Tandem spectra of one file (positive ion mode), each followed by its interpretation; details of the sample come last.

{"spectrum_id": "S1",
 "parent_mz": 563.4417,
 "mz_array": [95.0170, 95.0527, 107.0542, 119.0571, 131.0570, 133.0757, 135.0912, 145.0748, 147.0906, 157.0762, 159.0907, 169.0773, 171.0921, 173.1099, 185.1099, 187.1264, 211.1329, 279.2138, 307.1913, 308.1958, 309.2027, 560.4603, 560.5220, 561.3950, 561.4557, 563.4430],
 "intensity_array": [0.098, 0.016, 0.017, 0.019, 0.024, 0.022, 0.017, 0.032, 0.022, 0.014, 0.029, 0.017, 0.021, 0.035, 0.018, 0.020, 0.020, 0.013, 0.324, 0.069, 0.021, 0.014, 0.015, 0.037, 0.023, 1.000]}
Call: Low-mass fragments fit 171.0921 C11H11N2+, 135.0912 C8H11N2+, 133.0757 C8H9N2+. No confident formula. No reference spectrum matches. RT = 11.0 min

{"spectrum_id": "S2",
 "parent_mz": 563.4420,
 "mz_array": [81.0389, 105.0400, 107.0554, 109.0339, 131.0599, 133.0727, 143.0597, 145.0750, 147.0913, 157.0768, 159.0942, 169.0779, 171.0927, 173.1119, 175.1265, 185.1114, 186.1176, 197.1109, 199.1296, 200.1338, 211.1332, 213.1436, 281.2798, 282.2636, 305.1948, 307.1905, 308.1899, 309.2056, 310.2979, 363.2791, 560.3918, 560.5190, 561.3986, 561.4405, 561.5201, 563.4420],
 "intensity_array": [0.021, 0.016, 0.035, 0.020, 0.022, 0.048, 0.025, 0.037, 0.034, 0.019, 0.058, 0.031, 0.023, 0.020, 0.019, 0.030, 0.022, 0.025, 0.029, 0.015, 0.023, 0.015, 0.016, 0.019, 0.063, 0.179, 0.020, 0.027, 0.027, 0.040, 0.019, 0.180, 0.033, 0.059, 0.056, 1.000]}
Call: Low-mass fragments fit 147.0913 C9H11N2+, 131.0599 C8H7N2+. No confident formula. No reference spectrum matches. RT = 11.1 min

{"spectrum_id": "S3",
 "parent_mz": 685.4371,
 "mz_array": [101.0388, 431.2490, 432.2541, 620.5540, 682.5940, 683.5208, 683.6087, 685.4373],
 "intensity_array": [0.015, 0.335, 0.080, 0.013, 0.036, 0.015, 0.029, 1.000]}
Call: [M+Na]+ of C42H63O4P, probably Tris(2,4-di-tert-butylphenyl)phosphate, CC(C)(C)c1ccc(OP(=O)(Oc2ccc(C(C)(C)C)cc2C(C)(C)C)Oc2ccc(C(C)(C)C)cc2C(C)(C)C)c(C(C)(C)C)c1. Class: Organic phosphoric acids and derivatives. This ion alone may not settle the call. (p = 0.78). RT = 11.1 min.
Fragment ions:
- 101.0388: C8H5+
- 685.4373: C42H63NaO4P+ (precursor)

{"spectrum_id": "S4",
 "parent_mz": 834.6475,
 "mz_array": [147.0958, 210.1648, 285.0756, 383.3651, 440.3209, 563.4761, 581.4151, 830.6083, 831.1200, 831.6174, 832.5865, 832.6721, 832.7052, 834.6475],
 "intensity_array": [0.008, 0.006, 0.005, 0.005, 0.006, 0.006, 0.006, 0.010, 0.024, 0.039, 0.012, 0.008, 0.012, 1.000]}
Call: Best ion formula, uncertain: C47H89NNaO9+. This ion alone may not settle the call. RT = 11.2 min

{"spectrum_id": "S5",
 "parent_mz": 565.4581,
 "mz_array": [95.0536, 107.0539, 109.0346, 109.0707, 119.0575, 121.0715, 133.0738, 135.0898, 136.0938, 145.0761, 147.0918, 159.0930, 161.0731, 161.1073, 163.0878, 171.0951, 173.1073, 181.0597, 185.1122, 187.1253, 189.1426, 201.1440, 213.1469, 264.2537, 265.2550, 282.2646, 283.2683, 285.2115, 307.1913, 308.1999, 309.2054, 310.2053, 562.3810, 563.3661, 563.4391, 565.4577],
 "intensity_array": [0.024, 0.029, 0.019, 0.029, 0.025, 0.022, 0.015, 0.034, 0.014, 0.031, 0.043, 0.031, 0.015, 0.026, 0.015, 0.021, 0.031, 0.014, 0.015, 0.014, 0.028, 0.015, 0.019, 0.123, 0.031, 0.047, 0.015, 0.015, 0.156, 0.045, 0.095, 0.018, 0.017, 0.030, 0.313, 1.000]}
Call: Low-mass fragments fit 173.1073 C11H13N2+, 161.1073 C10H13N2+, 147.0918 C9H11N2+, 145.0761 C9H9N2+. No confident formula. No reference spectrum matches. RT = 11.3 min

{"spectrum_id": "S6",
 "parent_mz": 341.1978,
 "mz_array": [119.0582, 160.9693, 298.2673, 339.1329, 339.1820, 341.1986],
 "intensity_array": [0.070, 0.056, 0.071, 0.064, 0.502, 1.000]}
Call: Best ion formula, uncertain: C19H25N4O2+. RT = 11.7 min

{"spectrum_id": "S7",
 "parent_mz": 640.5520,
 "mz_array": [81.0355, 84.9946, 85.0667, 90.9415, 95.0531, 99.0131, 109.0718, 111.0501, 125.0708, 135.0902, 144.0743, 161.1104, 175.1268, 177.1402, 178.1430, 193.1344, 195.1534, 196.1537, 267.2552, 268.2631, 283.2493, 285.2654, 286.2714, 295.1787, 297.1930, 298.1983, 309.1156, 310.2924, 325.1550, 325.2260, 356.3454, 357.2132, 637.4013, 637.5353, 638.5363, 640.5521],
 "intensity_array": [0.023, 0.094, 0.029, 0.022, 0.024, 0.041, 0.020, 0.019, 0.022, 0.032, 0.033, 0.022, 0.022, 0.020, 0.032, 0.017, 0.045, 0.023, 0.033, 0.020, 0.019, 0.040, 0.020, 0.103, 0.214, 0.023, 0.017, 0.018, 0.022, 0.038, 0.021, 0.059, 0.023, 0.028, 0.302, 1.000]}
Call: Low-mass fragments fit 125.0708 C6H9N2O+. Candidate ion formulas, none certain: C38H74NO6+ (score 0.34, explains 38%). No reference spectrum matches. RT = 11.8 min

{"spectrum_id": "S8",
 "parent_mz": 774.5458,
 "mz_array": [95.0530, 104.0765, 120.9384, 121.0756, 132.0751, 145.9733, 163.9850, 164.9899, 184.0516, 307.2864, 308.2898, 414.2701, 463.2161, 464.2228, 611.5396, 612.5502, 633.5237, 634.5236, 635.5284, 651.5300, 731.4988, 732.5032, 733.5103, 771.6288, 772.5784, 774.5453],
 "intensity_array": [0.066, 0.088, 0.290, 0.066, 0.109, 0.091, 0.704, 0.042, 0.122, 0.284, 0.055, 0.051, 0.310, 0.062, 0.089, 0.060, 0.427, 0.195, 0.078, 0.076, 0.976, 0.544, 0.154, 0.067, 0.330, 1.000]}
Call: Neutral losses: C2H8NO4P to 633.5237. Low-mass fragments fit 121.0756 C7H9N2+. No confident formula. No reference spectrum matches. RT = 12.1 min

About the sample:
Sample origin: Lobophytum sp.
Acquired on: maXis
Study design: Extracts of soft corals of the genus Lobophytum collected at Sabang Island were profiled by LC-MS/MS for diterpenes (cembranoids) and analysed by molecular networking.
Sample metadata: material: soft coral extract
Title: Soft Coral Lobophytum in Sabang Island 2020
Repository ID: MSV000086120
